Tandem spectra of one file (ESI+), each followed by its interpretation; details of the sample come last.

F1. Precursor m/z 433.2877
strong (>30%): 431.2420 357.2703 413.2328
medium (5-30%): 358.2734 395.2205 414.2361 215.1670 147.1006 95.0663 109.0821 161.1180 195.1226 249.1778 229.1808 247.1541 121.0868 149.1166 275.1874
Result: Fragments with one fitting formula: 161.1180 C8H17O3+, 149.1166 C7H17O3+, 121.0868 C5H13O3+. Retention 345 s.

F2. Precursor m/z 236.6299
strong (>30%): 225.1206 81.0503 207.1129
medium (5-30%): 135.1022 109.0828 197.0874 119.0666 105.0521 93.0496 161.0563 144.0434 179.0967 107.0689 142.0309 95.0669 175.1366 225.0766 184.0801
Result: Unknown. Retention 346 s.

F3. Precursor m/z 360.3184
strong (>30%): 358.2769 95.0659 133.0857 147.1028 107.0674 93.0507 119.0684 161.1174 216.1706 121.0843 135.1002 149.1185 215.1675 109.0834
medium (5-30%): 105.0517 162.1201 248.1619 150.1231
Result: Fragments with one fitting formula: 150.1231 C5H16N3O2+. Retention 350 s.

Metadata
Acquired on: maXis
Preparation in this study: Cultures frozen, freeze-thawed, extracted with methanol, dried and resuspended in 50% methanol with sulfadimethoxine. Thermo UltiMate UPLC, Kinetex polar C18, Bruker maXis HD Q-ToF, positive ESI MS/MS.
Strain: Propionibacterium acnes HL013PA1
Time: 72 h anaerobic incubation
Run type: medium control
Extract: methanol
Medium: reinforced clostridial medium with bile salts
Method: polar C18 reverse phase, positive ESI, maXis Q-ToF
Dataset: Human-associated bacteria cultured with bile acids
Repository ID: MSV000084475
